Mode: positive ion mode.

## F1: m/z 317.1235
167.072 / 24; 182.057 / 21 <C9H10O4+•>; 194.057 / 57 <C10H10O4+•>; 197.081 / 69 <C10H13O4+>; 209.081 / 100 <C11H13O4+>; 227.092 / 64 <C11H15O5+ loss of C3H6O3>; 251.091 / 24 <C13H15O5+ loss of CH6O3>; 263.093 / 33; 281.103 / 90 <C14H17O6+ loss of 2 H2O>; 317.122 / 33 <precursor>
Assignment: Ion C14H21O8+, likely [M+H]+ of C14H20O8; structure open. Elutes at 2.3 min.

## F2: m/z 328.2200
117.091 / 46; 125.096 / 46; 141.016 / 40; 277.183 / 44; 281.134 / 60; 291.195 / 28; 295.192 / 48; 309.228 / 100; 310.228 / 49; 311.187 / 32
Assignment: No confident formula. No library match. Elutes at 3.5 min.

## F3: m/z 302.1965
99.042 / 10; 132.029 / 7; 139.075 / 6 <C8H11O2+>; 141.089 / 5; 207.137 / 8 <C13H19O2+ loss of C2H9NO3>; 209.117 / 28 <C12H17O3+ loss of C3H11NO2>; 249.146 / 35; 267.159 / 100 <C15H23O4+ loss of H2O + NH3>; 268.164 / 23; 285.165 / 5
Assignment: Best ion formula, uncertain: C15H28NO5+. A better scan would help confirm this. Elutes at 3.3 min.
Chance of each structure for C15H24O5 [M+NH4]+: 0.23 Dihydroartemisinin, CC1CCC2C(C)C(O)OC3OC4(C)CCC1C32OO4; 0.05 CC1CCC2C(C)C(=O)OC3OC(C)(O)CCC1C32O; 0.72 not listed

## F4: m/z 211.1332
95.048 / 26 <C6H7O+>; 99.043 / 29; 105.033 / 35 <C7H5O+>; 109.065 / 24 <C7H9O+>; 149.059 / 60 <C9H9O2+ loss of C3H10O>; 151.112 / 31 <C10H15O+ loss of C2H4O2>; 153.090 / 100 <C9H13O2+ loss of C3H6O>; 169.123 / 37 <C10H17O2+ loss of C2H2O>; 193.144 / 53; 211.132 / 77 <precursor>
Assignment: Ion C12H19O3+, likely [M+H]+ of C12H18O3; structure open. Elutes at 2.4 min.

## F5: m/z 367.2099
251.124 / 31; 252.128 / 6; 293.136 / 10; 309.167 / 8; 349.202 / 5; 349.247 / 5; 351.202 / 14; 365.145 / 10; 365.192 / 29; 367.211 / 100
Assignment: Best ion formula, uncertain: C18H32NaO6+. A better scan would help confirm this. Elutes at 3.5 min.

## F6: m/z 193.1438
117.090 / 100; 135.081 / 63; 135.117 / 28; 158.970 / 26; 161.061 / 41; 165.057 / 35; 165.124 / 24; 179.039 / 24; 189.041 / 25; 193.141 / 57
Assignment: No confident formula. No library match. Elutes at 2.4 min.

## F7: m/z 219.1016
141.072 / 4; 157.061 / 4; 158.075 / 3; 159.080 / 4 <C11H11O+ loss of C2H4O2>; 174.068 / 15 <C11H10O2+•>; 175.075 / 6 <C11H11O2+ loss of C2H4O>; 186.066 / 5 <C12H10O2+•>; 189.090 / 31 <C12H13O2+ loss of CH2O>; 201.092 / 10 <C13H13O2+ loss of H2O>; 219.101 / 100 <precursor>
Assignment: Ion C13H15O3+, likely [M+H]+ of C13H14O3; structure open. Elutes at 2.8 min.

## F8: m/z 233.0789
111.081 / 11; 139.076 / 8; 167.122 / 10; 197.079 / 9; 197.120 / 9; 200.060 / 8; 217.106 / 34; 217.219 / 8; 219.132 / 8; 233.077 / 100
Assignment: Small ions: 111.081 C7H11O+. No confident formula. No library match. Elutes at 2.0 min.

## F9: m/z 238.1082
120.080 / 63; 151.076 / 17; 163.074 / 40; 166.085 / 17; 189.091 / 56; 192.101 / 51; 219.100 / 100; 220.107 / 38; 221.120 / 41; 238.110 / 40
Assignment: Composition C12H16NO4+; not identified further. A better scan would help confirm this. Elutes at 2.9 min.

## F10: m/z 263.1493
97.101 / 13 <C7H13+>; 125.095 / 22 <C8H13O+>; 171.100 / 10; 189.113 / 53 <C9H17O4+ loss of C3H6O2>; 209.153 / 6; 227.128 / 100 <C12H19O4+ loss of 2 H2O>; 227.166 / 10; 228.133 / 11; 245.138 / 99 <C12H21O5+ loss of H2O>; 246.141 / 14
Assignment: Tentatively the lipid MG 9:1;O2 (C12H22O6, [M+H]+). Elutes at 3.1 min.

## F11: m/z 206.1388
89.065 / 5; 125.097 / 5 <C8H13O+ loss of CH7NO3>; 151.097 / 11 <C6H15O4+ loss of C3H5N>; 171.098 / 9; 173.060 / 11; 187.074 / 5; 189.112 / 100 <C9H17O4+ loss of NH3>; 190.117 / 9; 206.143 / 4
Assignment: Composition C9H20NO4+; not identified further. A better scan would help confirm this. Elutes at 3.2 min.

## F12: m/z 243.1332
86.096 / 14 <C5H12N+>; 127.075 / 7 <C7H11O2+>; 132.103 / 40 <C6H14NO2+>; 153.090 / 7 <C9H13O2+ loss of C2H6N2O2>; 197.128 / 41 <C10H17N2O2+ loss of CH2O2>; 207.138 / 8; 225.120 / 14; 225.151 / 8; 241.143 / 8; 243.134 / 100 <precursor>
Assignment: Ion C11H19N2O4+, likely [M+H]+ of C11H18N2O4; structure open. Elutes at 2.4 min.
Chance of each structure for C11H18N2O4 [M+H]+: 0.37 Pyroglutamylleucine, CC(C)CC(NC(=O)C1CCC(=O)N1)C(=O)O; 0.12 PyroglutamylIsoleucine, CCC(C)C(NC(=O)C1CCC(=O)N1)C(=O)O; 0.51 not listed

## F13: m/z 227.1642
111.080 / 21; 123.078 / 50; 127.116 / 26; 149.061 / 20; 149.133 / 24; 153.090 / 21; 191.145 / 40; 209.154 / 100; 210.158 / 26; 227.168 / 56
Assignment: Composition C13H23O3+; not identified further. Elutes at 2.8 min.

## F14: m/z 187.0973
95.086 / 19 <C7H11+ loss of C2H4O4>; 105.071 / 6; 123.079 / 56 <C8H11O+ loss of CH2O2 + H2O>; 124.083 / 9; 141.090 / 27 <C8H13O2+ loss of CH2O2>; 151.076 / 24 <C9H11O2+ loss of 2 H2O>; 153.088 / 6; 169.085 / 43 <C9H13O3+ loss of H2O>; 171.102 / 15; 187.097 / 100 <precursor>
Assignment: Ion C9H15O4+, likely [M+H]+ of C9H14O4; structure open. Elutes at 2.4 min.

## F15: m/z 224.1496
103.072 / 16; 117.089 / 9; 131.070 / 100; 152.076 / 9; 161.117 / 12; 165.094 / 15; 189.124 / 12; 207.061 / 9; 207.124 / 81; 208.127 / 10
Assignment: Best ion formula, uncertain: C9H22NO5+. Elutes at 2.3 min.

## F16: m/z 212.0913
105.032 / 81 <C7H5O+>; 114.055 / 11 <C5H8NO2+ loss of C5H6O2>; 121.101 / 10 <C9H13+ loss of CHNO4>; 133.099 / 11; 149.061 / 100 <C9H9O2+ loss of CH5NO2>; 169.077 / 12; 171.098 / 12; 193.120 / 11; 195.103 / 14; 212.091 / 77 <precursor>
Assignment: Best ion formula, uncertain: C10H14NO4+. Elutes at 2.0 min.

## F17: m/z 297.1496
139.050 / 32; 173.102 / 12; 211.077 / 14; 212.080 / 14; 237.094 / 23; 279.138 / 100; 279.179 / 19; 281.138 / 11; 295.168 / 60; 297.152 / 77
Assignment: Neutral losses: H2O to 279.138. No confident formula. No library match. Elutes at 3.0 min.

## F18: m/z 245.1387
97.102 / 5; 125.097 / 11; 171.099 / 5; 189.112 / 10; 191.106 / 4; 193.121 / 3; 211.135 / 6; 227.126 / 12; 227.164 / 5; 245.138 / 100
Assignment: Best ion formula, uncertain: C12H21O5+. Elutes at 3.0 min.

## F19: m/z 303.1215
137.060 / 100 <C8H9O2+>; 167.075 / 4; 241.091 / 5; 285.120 / 5
Assignment: Ion C17H19O5+, likely [M+H]+ of C17H18O5; structure open. Elutes at 2.0 min.

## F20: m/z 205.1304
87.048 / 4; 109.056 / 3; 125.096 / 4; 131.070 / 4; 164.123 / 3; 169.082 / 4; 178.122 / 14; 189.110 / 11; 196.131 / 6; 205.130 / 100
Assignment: Best ion formula, uncertain: C10H18N2NaO+. A better scan would help confirm this. Elutes at 3.3 min.

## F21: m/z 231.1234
109.101 / 9 <C8H13+>; 157.084 / 12; 167.106 / 12 <C10H15O2+ loss of CH2O2 + H2O>; 175.095 / 21 <C8H15O4+ loss of C3H4O>; 184.170 / 47; 185.116 / 8 <C10H17O3+ loss of CH2O2>; 195.102 / 12 <C11H15O3+ loss of 2 H2O>; 213.113 / 87 <C11H17O4+ loss of H2O>; 214.121 / 9; 231.122 / 100 <precursor>
Assignment: Best ion formula, uncertain: C11H19O5+. Elutes at 2.7 min.

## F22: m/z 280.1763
125.096 / 24 <C8H13O+>; 143.106 / 13 <C8H15O2+>; 147.067 / 7; 165.076 / 9 <C6H13O5+>; 189.112 / 23 <C9H17O4+ loss of C3H9NO2>; 205.108 / 11 <C9H17O5+ loss of C3H9NO>; 227.127 / 92 <C12H19O4+ loss of 2 H2O + NH3>; 245.138 / 100 <C12H21O5+ loss of H2O + NH3>; 246.142 / 15; 263.151 / 39
Assignment: Tentatively the lipid MG 9:1;O2 (C12H22O6, [M+NH4]+). Elutes at 3.1 min.

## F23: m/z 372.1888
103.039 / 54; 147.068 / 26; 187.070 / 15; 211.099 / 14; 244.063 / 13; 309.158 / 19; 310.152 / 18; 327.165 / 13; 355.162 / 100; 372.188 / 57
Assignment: Neutral losses: NH3 to 355.162, CH3NO to 327.165. Small ions: 103.039 C4H7O3+. Formula candidates: C18H27N3NaO4+ (83% of fragment height). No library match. Elutes at 2.1 min.

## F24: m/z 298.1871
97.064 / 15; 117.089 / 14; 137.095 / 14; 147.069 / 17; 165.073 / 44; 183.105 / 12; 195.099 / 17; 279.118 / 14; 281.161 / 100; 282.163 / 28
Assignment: Neutral losses: NH3 to 281.161. No confident formula. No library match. Elutes at 2.5 min.

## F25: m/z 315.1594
105.069 / 5 <C8H9+>; 107.048 / 100 <C7H7O+>; 108.052 / 13; 133.065 / 71 <C9H9O+>; 134.068 / 8; 149.061 / 32 <C9H9O2+>; 177.092 / 10; 191.106 / 11 <C12H15O2+>; 279.135 / 5; 297.149 / 19 <C19H21O3+ loss of H2O>
Assignment: [M+H]+ of C19H22O4; probably Platyphyllonol, O=C(CCc1ccc(O)cc1)CC(O)CCc1ccc(O)cc1 or a near isomer. Elutes at 3.3 min.
Chance of each structure for C19H22O4 [M+H]+: 0.36 Platyphyllonol, O=C(CCc1ccc(O)cc1)CC(O)CCc1ccc(O)cc1; 0.64 not listed

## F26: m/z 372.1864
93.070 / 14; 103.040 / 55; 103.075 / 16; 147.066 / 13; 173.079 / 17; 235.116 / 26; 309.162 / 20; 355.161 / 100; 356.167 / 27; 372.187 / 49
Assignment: Neutral losses: NH3 to 355.161. Formula candidates: C14H30NO10+ (69% of fragment height). If right, neutral C14H26O10, [M+NH4]+. If C14H30NO10+: fragment formulas: 355.161 C14H27O10+, 235.116 C10H19O6+, 173.079 C8H13O4+, 147.066 C6H11O4+, 103.075 C5H11O2+, 93.070 C7H9+. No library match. Elutes at 2.1 min.

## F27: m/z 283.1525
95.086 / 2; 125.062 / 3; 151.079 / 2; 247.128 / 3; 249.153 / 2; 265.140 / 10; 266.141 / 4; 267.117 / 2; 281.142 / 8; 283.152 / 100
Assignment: Best ion formula, uncertain: C15H23O5+. A better scan would help confirm this. Elutes at 2.5 min.

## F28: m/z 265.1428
111.043 / 7 <C6H7O2+>; 115.075 / 6 <C6H11O2+>; 145.105 / 5; 159.080 / 9 <C11H11O+>; 161.096 / 7 <C11H13O+>; 161.132 / 6 <C12H17+>; 187.111 / 9 <C13H15O+ loss of C2H6O3>; 193.086 / 13 <C11H13O3+ loss of C4H8O>; 249.111 / 9 <C14H17O4+ loss of CH4>; 265.143 / 100 <precursor>
Assignment: Ion C15H21O4+, likely [M+H]+ of C15H20O4; structure open. Elutes at 2.6 min.
Chance of each structure for C15H20O4 [M+H]+: 0.20 Michelenolide, C=C1C(=O)OC2C1CCC1(C)OC1CCC1(C)OC21; 0.07 14-Hydroxy-Parthenolide, C=C1C(=O)OC2C1CCC(CO)=CCCC1(C)OC21; 0.73 not listed

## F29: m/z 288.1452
83.049 / 29 <C5H7O+>; 83.088 / 5; 112.075 / 6 <C6H10NO+>; 114.056 / 5 <C5H8NO2+>; 123.116 / 100 <C9H15+>; 124.119 / 15; 125.096 / 6 <C8H13O+>; 170.118 / 17 <C9H16NO2+>; 251.161 / 9; 269.142 / 8
Assignment: Best ion formula, uncertain: C13H22NO6+. Elutes at 3.5 min.

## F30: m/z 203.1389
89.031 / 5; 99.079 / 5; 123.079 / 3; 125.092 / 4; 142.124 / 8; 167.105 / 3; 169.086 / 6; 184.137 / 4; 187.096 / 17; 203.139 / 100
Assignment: Best ion formula, uncertain: C9H19N2O3+. Elutes at 2.4 min.

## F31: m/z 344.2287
89.058 / 14; 133.086 / 26 <C6H13O3+ (*CCOCCOCCO)>; 163.076 / 26 <C10H11O2+>; 177.111 / 19 <C8H17O4+ (*CCOCCOCCOCCO)>; 185.081 / 82 <C9H13O4+>; 214.117 / 22; 279.147 / 13; 327.200 / 100 <C14H31O8+ loss of NH3>; 328.199 / 20; 344.228 / 19 <precursor>
Assignment: Likely heptaethylene glycol, OCCOCCOCCOCCOCCOCCOCCO (C14H30O8, [M+NH4]+). Elutes at 2.3 min.
Chance of each structure for C14H30O8 [M+NH4]+: 0.84 heptaethylene glycol, OCCOCCOCCOCCOCCOCCOCCO; 0.16 not listed

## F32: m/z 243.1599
85.063 / 20; 99.045 / 23 <C5H7O2+>; 107.086 / 27 <C8H11+>; 125.096 / 98 <C8H13O+>; 143.107 / 100 <C8H15O2+>; 183.106 / 25; 207.106 / 26; 207.139 / 25 <C13H19O2+ loss of 2 H2O>; 225.112 / 20; 243.160 / 66 <precursor>
Assignment: Best ion formula, uncertain: C13H23O4+. A better scan would help confirm this. Elutes at 2.9 min.
Chance of each structure for C13H22O4 [M+H]+: 0.08 4-(hydroxymethyl)-3-(6-methylheptanoyl)oxolan-2-one, CC(C)CCCCC(=O)C1C(=O)OCC1CO; 0.03 6-dehydro-SCB2, CCCCCCCC(=O)C1C(=O)OCC1CO; 0.89 not listed

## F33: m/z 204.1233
105.072 / 5; 123.082 / 22; 124.081 / 5; 141.090 / 11 <C8H13O2+ loss of CH5NO2>; 159.105 / 7; 169.084 / 17; 187.097 / 100 <C9H15O4+ loss of NH3>; 188.107 / 10; 204.123 / 8 <precursor>
Assignment: Ion C9H18NO4+, likely [M+NH4]+ of C9H14O4; structure open. A better scan would help confirm this. Elutes at 2.5 min.

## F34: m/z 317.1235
149.060 / 55 <C9H9O2+>; 150.065 / 17; 182.055 / 34; 194.057 / 69 <C10H10O4+•>; 197.081 / 86 <C10H13O4+>; 209.081 / 100 <C11H13O4+>; 227.091 / 41 <C11H15O5+ loss of C3H6O3>; 251.092 / 16 <C13H15O5+ loss of CH6O3>; 263.093 / 44 <C14H15O5+ loss of 3 H2O>; 281.102 / 51 <C14H17O6+ loss of 2 H2O>
Assignment: Ion C14H21O8+, likely [M+H]+ of C14H20O8; structure open. Elutes at 2.2 min.

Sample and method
Species named by the depositors: Homo sapiens
Mass spectrometer: maXis
Preparation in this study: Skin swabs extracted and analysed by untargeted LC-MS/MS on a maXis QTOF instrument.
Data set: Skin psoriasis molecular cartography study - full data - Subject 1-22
Keywords: Skin, Psoriasis
